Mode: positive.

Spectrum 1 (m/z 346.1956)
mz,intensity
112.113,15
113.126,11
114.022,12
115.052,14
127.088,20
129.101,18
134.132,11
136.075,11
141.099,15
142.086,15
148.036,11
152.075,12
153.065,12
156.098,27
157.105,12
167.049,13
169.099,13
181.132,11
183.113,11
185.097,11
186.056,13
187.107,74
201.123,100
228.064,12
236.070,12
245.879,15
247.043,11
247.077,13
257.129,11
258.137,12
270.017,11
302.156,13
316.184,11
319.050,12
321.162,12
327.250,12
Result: Ion formula probably C15H28N3O6+. A better scan would help confirm this. Retention 163 s.

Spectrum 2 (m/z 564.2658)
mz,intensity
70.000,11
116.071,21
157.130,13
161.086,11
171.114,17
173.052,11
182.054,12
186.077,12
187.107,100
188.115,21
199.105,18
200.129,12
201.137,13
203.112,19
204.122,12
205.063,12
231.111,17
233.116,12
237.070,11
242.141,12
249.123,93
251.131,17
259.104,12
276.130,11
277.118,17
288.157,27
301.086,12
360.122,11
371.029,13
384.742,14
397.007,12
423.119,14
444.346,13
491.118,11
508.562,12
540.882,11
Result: Likely formula C26H37N5O9 ([M+H]+, ion C26H38N5O9+). A better scan would help confirm this. Retention 166 s.
Fragment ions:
m/z 116.071 C5H10NO2+
m/z 186.077 C9H8N5+
m/z 187.107 C8H15N2O3+
m/z 199.105 C7H13N5O2+•
m/z 200.129 C13H16N2+•
m/z 201.137 C13H17N2+
m/z 203.112 C7H15N4O3+
m/z 204.122 C9H18NO4+
m/z 205.063 C15H9O+
m/z 231.111 C13H15N2O2+
m/z 233.116 C14H17O3+
m/z 242.141 C15H18N2O+•
m/z 249.123 C13H17N2O3+
m/z 251.131 C17H17NO+•
m/z 259.104 C9H15N4O5+
m/z 276.130 C9H18N5O5+
m/z 277.118 C14H17N2O4+
m/z 301.086 C20H13O3+
Candidates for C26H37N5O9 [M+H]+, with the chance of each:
CC(NC(=O)C1CCCN1C(=O)C(NC(=O)C(Cc1ccccc1)NC(=O)C(N)CCC(=O)O)C(C)O)C(=O)O (in silico) 0.11
other 0.89

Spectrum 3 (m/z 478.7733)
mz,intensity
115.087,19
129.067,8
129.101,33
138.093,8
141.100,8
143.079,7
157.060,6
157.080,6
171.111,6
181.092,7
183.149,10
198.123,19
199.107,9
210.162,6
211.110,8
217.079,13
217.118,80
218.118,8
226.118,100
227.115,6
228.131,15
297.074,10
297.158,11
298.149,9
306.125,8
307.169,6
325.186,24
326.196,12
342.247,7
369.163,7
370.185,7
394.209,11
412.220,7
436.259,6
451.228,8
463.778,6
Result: Fragments with one fitting formula: 157.060 C6H9N2O3+, 115.087 C5H11N2O+. Retention 175 s.

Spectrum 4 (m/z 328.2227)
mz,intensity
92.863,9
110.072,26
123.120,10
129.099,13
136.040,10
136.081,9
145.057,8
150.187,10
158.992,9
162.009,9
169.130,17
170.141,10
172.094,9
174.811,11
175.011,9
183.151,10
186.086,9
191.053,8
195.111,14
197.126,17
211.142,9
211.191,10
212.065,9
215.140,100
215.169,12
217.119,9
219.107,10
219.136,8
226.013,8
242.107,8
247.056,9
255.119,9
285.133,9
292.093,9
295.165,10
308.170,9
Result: Likely formula C16H29N3O4 ([M+H]+, ion C16H30N3O4+). A better scan would help confirm this. Retention 176 s.
Fragment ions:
m/z 110.072 C5H8N3+
m/z 186.086 C7H12N3O3+
m/z 211.142 C11H19N2O2+
m/z 215.140 C13H17N3+•
m/z 219.136 C14H19O2+
Candidates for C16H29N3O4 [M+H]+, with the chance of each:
Ile-Pro-Val, CCC(C)C(N)C(=O)N1CCCC1C(=O)NC(C(=O)O)C(C)C 0.35
Leu-Pro-Val, CC(C)CC(N)C(=O)N1CCCC1C(=O)NC(C(=O)O)C(C)C 0.04
other 0.61

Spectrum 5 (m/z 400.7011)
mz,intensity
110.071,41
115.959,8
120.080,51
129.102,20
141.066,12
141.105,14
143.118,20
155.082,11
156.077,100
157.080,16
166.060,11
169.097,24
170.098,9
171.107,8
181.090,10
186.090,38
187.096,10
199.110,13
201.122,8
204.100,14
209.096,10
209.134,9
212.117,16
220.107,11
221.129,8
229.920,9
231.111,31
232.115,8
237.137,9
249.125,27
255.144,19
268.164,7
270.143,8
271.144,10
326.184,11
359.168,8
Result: Fragments with one fitting formula: 143.118 C7H15N2O+, 120.080 C8H10N+. Retention 182 s.

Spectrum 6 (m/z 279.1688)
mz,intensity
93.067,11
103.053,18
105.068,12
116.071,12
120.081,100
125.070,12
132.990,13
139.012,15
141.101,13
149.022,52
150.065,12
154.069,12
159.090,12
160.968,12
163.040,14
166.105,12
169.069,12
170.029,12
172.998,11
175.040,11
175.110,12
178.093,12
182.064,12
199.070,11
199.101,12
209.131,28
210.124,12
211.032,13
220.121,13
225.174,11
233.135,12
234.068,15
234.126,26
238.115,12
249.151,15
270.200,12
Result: Composition C15H23N2O3+; not identified further. A better scan would help confirm this. Some main peaks are unassigned, so the spectrum may be mixed. Retention 183 s.

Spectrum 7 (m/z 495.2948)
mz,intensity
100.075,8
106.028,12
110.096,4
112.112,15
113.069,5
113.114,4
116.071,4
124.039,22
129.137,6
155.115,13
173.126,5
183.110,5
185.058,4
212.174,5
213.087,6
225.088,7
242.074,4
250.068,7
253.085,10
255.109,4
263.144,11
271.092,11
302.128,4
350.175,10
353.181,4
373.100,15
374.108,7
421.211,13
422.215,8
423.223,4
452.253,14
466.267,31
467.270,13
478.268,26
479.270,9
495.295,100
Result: Likely formula C28H38N4O4 ([M+H]+, ion C28H39N4O4+). A better scan would help confirm this. Retention 185 s.
Fragment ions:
m/z 100.075 C5H10NO+
m/z 106.028 C6H4NO+
m/z 110.096 C7H12N+
m/z 112.112 C7H14N+
m/z 116.071 C5H10NO2+
m/z 124.039 C6H6NO2+
m/z 129.137 C7H17N2+
m/z 185.058 C12H9O2+
m/z 212.174 C11H22N3O+
m/z 213.087 C9H13N2O4+
m/z 225.088 C13H11N3O+•
m/z 250.068 C10H10N4O4+•
m/z 253.085 C16H13O3+
m/z 255.109 C10H15N4O4+
m/z 263.144 C19H19O+
m/z 302.128 C21H18O2+•
m/z 350.175 C22H24NO3+
m/z 421.211 C25H29N2O4+ loss of C3H10N2
m/z 452.253 C26H34N3O4+ loss of C2H5N
m/z 466.267 C27H36N3O4+ loss of CH3N
m/z 478.268 C28H36N3O4+ loss of NH3
m/z 495.295 C28H39N4O4+ precursor
Candidates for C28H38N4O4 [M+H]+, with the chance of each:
O=C1CC2NCCCNCCCCN(CCCN1)C(=O)CCc1ccc(O)c(c1)Oc1ccc2cc1 (in silico) 0.10
other 0.90

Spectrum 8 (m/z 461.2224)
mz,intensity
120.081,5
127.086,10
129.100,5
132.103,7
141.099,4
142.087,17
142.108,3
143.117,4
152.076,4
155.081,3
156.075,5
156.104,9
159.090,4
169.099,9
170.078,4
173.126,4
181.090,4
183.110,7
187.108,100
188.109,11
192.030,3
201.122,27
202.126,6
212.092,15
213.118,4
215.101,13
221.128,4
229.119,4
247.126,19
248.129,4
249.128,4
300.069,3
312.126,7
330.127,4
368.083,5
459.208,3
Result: Likely formula C19H32N4O9 ([M+H]+, ion C19H33N4O9+). Retention 186 s.
Fragment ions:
m/z 120.081 C8H10N+
m/z 127.086 C6H11N2O+
m/z 143.117 C7H15N2O+
m/z 187.108 C8H15N2O3+
m/z 201.122 C9H17N2O3+
m/z 212.092 C10H14NO4+
m/z 213.118 C5H17N4O5+
m/z 215.101 C9H15N2O4+
m/z 247.126 C10H19N2O5+
m/z 330.127 C13H20N3O7+

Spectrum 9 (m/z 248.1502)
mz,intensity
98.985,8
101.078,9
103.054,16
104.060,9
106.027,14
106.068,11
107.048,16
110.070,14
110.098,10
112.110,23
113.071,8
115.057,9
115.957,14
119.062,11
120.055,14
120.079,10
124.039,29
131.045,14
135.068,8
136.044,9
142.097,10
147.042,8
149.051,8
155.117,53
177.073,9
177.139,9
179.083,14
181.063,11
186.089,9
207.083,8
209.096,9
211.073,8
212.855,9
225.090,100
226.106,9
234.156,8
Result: Fragments with one fitting formula: 142.097 C6H12N3O+, 113.071 C5H9N2O+. Retention 187 s.

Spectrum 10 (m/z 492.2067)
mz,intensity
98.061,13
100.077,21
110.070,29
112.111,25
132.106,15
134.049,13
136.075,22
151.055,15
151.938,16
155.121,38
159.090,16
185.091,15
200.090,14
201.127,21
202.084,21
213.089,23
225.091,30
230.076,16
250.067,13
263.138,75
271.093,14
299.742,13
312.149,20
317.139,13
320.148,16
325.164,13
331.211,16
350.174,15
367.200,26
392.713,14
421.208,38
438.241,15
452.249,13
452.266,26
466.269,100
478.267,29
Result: Fragments with one fitting formula: 112.111 C7H14N+, 110.070 C5H8N3+. Retention 189 s.

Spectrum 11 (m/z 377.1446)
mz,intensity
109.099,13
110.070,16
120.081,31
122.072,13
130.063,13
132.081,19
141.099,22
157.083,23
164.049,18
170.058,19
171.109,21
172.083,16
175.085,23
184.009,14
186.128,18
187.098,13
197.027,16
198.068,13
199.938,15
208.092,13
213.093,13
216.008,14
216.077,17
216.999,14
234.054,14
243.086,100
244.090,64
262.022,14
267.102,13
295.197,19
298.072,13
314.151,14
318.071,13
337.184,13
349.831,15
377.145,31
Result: Tentatively Riboflavin, Cc1cc2nc3c(=O)[nH]c(=O)nc-3n(CC(O)C(O)C(O)CO)c2cc1C (C17H20N4O6, [M+H]+). Class: Pteridines and derivatives. Retention 191 s.
Fragment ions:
m/z 110.070 C5H8N3+
m/z 120.081 C8H10N+
m/z 122.072 C8H10O+•
m/z 132.081 C9H10N+
m/z 170.058 C9H6N4+•
m/z 175.085 C10H11N2O+
m/z 186.128 C13H16N+
m/z 187.098 C10H11N4+
m/z 198.068 C13H10O2+•
m/z 208.092 C6H14N3O5+
m/z 234.054 C15H8NO2+
m/z 262.022 C11H6N2O6+•
m/z 298.072 C16H12NO5+ loss of CH9N3O
m/z 318.071 C14H12N3O6+ loss of C3H9N
m/z 377.145 C17H21N4O6+ precursor
Candidates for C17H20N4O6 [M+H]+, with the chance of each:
Riboflavin, Cc1cc2nc3c(=O)[nH]c(=O)nc-3n(CC(O)C(O)C(O)CO)c2cc1C 0.58
Cc1ccc2c(nc3c(=O)[nH]c(=O)nc-3n2CC(O)C(O)C(O)CO)c1C 0.08
other 0.34

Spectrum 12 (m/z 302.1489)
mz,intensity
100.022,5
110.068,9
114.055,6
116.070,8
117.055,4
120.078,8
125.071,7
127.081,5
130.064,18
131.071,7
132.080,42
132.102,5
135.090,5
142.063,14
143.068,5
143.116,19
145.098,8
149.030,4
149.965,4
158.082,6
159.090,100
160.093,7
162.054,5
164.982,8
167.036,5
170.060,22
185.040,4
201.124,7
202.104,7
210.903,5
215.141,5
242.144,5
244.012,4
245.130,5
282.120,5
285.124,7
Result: Tentatively trp-pro, NC(Cc1c[nH]c2ccccc12)C(=O)N1CCCC1C(=O)O or a related isomer (C16H19N3O3, [M+H]+). Class: Carboxylic acids and derivatives. Retention 193 s.
Fragment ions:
m/z 114.055 C5H8NO2+
m/z 116.070 C5H10NO2+
m/z 125.071 C6H9N2O+
m/z 130.064 C9H8N+
m/z 131.071 C6H11O3+
m/z 132.080 C9H10N+
m/z 132.102 C6H14NO2+
m/z 135.090 C8H11N2+
m/z 159.090 C10H11N2+
m/z 162.054 C9H8NO2+
m/z 170.060 C11H8NO+
Candidates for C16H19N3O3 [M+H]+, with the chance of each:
trp-pro, NC(Cc1c[nH]c2ccccc12)C(=O)N1CCCC1C(=O)O 0.47
NC(Cc1cc2ccccc2[nH]1)C(=O)N1CCCC1C(=O)O 0.04
other 0.49

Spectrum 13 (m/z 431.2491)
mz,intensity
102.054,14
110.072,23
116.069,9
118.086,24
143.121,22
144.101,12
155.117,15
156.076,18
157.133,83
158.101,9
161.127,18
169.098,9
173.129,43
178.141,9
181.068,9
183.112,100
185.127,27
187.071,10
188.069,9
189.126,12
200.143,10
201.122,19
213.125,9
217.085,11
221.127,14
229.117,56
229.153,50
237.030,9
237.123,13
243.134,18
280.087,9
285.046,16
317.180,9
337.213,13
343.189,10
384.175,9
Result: Fragments with one fitting formula: 118.086 C5H12NO2+, 102.054 C4H8NO2+. Retention 194 s.

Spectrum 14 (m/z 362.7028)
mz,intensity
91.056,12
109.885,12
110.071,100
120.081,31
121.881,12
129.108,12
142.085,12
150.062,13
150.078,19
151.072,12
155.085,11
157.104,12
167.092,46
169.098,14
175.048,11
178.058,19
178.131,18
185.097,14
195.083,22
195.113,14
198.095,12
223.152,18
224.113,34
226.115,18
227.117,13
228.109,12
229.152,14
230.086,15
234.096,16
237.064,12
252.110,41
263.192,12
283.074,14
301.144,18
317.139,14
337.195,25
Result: Fragments with one fitting formula: 155.085 C12H11+, 120.081 C8H10N+, 110.071 C5H8N3+. Retention 195 s.

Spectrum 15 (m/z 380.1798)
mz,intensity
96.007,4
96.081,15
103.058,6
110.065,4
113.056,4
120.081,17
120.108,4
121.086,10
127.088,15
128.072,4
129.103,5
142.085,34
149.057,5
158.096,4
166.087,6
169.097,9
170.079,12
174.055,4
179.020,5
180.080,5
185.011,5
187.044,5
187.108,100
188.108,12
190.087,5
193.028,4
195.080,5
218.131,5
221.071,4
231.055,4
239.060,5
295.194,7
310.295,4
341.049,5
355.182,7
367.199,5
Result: Fragments with one fitting formula: 121.086 C5H13O3+, 120.081 C8H10N+, 96.081 C6H10N+. Retention 198 s.

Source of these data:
The study covers: Homo sapiens, Rattus norvegicus
Instrument: maXis
Preparation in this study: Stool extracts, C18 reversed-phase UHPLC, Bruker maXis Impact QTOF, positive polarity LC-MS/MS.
Material: stool
Method: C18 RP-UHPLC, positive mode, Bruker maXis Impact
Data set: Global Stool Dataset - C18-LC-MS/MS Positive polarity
Keywords: Stool
